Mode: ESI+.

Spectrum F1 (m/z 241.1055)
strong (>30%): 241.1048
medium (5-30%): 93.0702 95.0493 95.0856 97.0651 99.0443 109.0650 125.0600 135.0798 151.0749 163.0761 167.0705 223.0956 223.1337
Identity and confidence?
Precursor loses H2O to 223.0956. Low-mass fragments fit 167.0705 C9H11O3+, 125.0600 C7H9O2+, 109.0650 C7H9O+, 99.0443 C5H7O2+, 97.0651 C6H9O+, 95.0856 C7H11+, 95.0493 C6H7O+, 93.0702 C7H9+. Eluted at 0.7 min.

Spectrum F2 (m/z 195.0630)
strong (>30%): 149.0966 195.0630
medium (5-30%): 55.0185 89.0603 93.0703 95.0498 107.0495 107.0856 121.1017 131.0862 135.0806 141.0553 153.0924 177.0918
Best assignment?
Tentative composition C8H12NaO4+. Eluted at 1.3 min.

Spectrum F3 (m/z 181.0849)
strong (>30%): 181.0861 [C10H13O3+ (precursor)]
medium (5-30%): 83.0494 [C5H7O+ (loss of C5H6O2)] 91.0547 [C7H7+ (loss of C3H6O3)] 93.0701 [C7H9+ (loss of C3H4O3)] 95.0492 [C6H7O+ (loss of C4H6O2)] 99.0443 [C5H7O2+ (loss of C5H6O)] 111.0447 [C6H7O2+ (loss of C4H6O)] 121.0651 [C8H9O+ (loss of C2H4O2)] 123.0443 [C7H7O2+ (loss of C3H6O)] 124.0512 [C7H8O2+•] 135.0809 [C9H11O+ (loss of CH2O2)] 139.0757 [C8H11O2+ (loss of C2H2O)] 141.0547 [C7H9O3+ (loss of C3H4)] 163.0756 [C10H11O2+ (loss of H2O)]
Identity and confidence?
Tentative composition C10H13O3+. Eluted at 0.9 min.

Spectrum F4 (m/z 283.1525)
strong (>30%): 121.0284 [C7H5O2+] 223.0948 [C10H16NaO4+ (loss of C3H8O)] 283.1518 [C13H24NaO5+ (precursor)]
medium (5-30%): 64.8837
Best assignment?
Tentative composition C13H24NaO5+. This scan alone may not settle the call. Eluted at 0.8 min.

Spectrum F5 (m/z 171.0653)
strong (>30%): 79.0547 [C6H7+ (loss of C2H4O4)] 93.0699 [C7H9+ (loss of CH2O4)] 97.0649 [C6H9O+ (loss of C2H2O3)] 107.0493 [C7H7O+ (loss of CH2O2 + H2O)] 107.0858 109.0650 [C7H9O+ (loss of CH2O3)] 111.0442 [C6H7O2+ (loss of C2H4O2)] 111.0806 125.0600 [C7H9O2+ (loss of CH2O2)] 135.0442 [C8H7O2+ (loss of 2 H2O)] 153.0549 [C8H9O3+ (loss of H2O)] 153.0915 171.0654 [C8H11O4+ (precursor)]
medium (5-30%): 71.0497 [C4H7O+]
What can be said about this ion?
Ion C8H11O4+, likely [M+H]+ of C8H10O4; structure open. Eluted at 0.8 min.
Candidates for C8H10O4 [M+H]+, with the chance of each: 3,4-dihydroxyphenylglycol, OCC(O)c1ccc(O)c(O)c1 (0.07) | 1,6-dihydroxy-2-methylcyclohexa-2,4-dienecarboxylic acid, CC1=CC=CC(O)C1(O)C(=O)O (0.03) | none of these (0.90)

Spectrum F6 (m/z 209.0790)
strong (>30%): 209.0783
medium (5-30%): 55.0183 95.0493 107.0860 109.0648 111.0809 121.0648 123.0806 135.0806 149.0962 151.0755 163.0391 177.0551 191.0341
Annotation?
Low-mass fragments fit 151.0755 C9H11O2+, 149.0962 C10H13O+, 121.0648 C8H9O+, 111.0809 C7H11O+, 109.0648 C7H9O+, 107.0860 C8H11+, 95.0493 C6H7O+, 55.0183 C3H3O+. Eluted at 0.7 min.

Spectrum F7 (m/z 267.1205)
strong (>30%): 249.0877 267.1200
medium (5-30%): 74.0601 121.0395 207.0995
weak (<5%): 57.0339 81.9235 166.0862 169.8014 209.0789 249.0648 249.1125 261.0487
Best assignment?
Tentative composition C12H20NaO5+. Eluted at 0.9 min.

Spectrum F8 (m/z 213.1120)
strong (>30%): 93.0700 [C7H9+] 107.0855 [C8H11+] 135.0806 [C9H11O+ (loss of C2H6O3)] 149.0960 [C10H13O+ (loss of CH2O2 + H2O)] 151.0756 [C9H11O2+ (loss of C2H6O2)] 152.1072 153.0911 [C9H13O2+ (loss of C2H4O2)] 169.0861 [C9H13O3+ (loss of C2H4O)] 170.1177 195.1016 [C11H15O3+ (loss of H2O)] 213.1100 [C11H17O4+ (precursor)]
medium (5-30%): 109.0649 [C7H9O+] 123.0808 177.0910 [C11H13O2+ (loss of 2 H2O)]
Best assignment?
Ion formula C11H17O4+; adduct and structure open. Eluted at 1.2 min.

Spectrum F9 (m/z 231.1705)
strong (>30%): 72.0811 [C4H10N+] 86.0966 [C5H12N+]
medium (5-30%): 55.0549 [C4H7+] 97.0650 [C6H9O+] 111.0805 [C7H11O+] 118.0865 [C5H12NO2+] 132.1016 [C6H14NO2+ (loss of C5H9NO)] 231.1711 [C11H23N2O3+ (precursor)]
weak (<5%): 84.0448 [C4H6NO+] 107.0857 [C8H11+] 129.0549 139.0750 [C8H11O2+ (loss of C3H12N2O)] 185.1651 [C10H21N2O+ (loss of CH2O2)] 195.1026
Annotation?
[M+H]+ of C11H22N2O3; a weak lead is ValylIsoleucine, CCC(C)C(NC(=O)C(N)C(C)C)C(=O)O or something close to it. Class: Carboxylic acids and derivatives. Eluted at 0.8 min.

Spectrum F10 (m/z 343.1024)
strong (>30%): 181.0497 [C9H9O4+]
medium (5-30%): 65.0448 72.9878 122.8570 140.0472 312.7723 325.0932 [C15H17O8+ (loss of H2O)]
Annotation?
[M+H-H2O]+ of C15H20O10; a weak lead is COc1cc(C(=O)OCC2OC(O)C(O)C(O)C2O)cc(OC)c1O or something close to it. Eluted at 1.3 min.
Candidates for C15H20O10 [M+H-H2O]+, with the chance of each: COc1cc(C(=O)OCC2OC(O)C(O)C(O)C2O)cc(OC)c1O (0.48) | Benzoic acid + 1O, 2MeO, O-Hex, COc1cc(C(=O)OC2OC(CO)C(O)C(O)C2O)cc(OC)c1O (0.04) | none of these (0.48)

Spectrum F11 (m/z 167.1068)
strong (>30%): 81.0701 [C6H9+ (loss of C4H6O2)] 85.0650 [C5H9O+ (loss of C5H6O)] 93.0700 [C7H9+ (loss of C3H6O2)] 107.0857 [C8H11+ (loss of C2H4O2)] 109.0650 [C7H9O+ (loss of C3H6O)] 121.0650 [C8H9O+ (loss of C2H6O)] 121.1014 [C9H13+ (loss of CH2O2)] 125.0599 [C7H9O2+ (loss of C3H6)] 149.0600 167.1069 [C10H15O2+ (precursor)]
medium (5-30%): 123.0805 125.0964 [C8H13O+ (loss of C2H2O)] 131.0857 [C10H11+ (loss of 2 H2O)] 149.0963 [C10H13O+ (loss of H2O)]
Which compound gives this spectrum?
Ion formula C10H15O2+; adduct and structure open. Possibly formed in the source. Eluted at 1.0 min.

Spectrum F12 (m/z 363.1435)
strong (>30%): 167.0704 [C9H11O3+]
medium (5-30%): 312.7613 345.1349
weak (<5%): 76.9940
Annotation?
Ion formula C19H23O7+; adduct and structure open. This scan alone may not settle the call. Eluted at 1.2 min.

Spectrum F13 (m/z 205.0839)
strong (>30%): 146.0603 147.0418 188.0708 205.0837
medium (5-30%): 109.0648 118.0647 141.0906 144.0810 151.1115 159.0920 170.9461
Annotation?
Ion formula C10H14NaO3+; adduct and structure open. Another ion of the same compound would help confirm this. Some main peaks are unassigned, so the spectrum may be mixed. Eluted at 1.1 min.

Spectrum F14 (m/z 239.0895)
strong (>30%): 89.0599 [C4H9O2+] 133.0861 [C6H13O3+]
medium (5-30%): 239.0881 [C10H16NaO5+ (precursor)]
weak (<5%): 83.0492 95.0489 99.0442 109.0646 123.0804 163.0769 175.0751 177.1122 179.0698 [C10H11O3+ (loss of H5NaO2)] 193.0864 221.0800
Best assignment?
Tentative composition C10H16NaO5+. Another ion of the same compound would help confirm this. Eluted at 0.8 min.

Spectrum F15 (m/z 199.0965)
strong (>30%): 71.0496 [C4H7O+] 93.0700 [C7H9+] 95.0492 [C6H7O+] 99.0442 [C5H7O2+] 109.0649 [C7H9O+ (loss of C3H6O3)] 111.0806 [C7H11O+ (loss of C3H4O3)] 123.0442 [C7H7O2+ (loss of C3H8O2)] 135.0805 [C9H11O+ (loss of CH2O2 + H2O)] 139.0755 [C8H11O2+ (loss of C2H4O2)] 140.0470 [C7H8O3+•] 153.0919 [C9H13O2+ (loss of CH2O2)] 163.0758 [C10H11O2+ (loss of 2 H2O)] 181.0859 [C10H13O3+ (loss of H2O)]
medium (5-30%): 199.0943
What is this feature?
Ion C10H15O4+, likely [M+H]+ of C10H14O4; structure open. This scan alone may not settle the call. Eluted at 0.7 min.

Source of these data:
Organism or sample type: Homo sapiens
Instrument: Q Exactive
Run details: material: skin swab
Dataset: Pharm vs Control Skin study
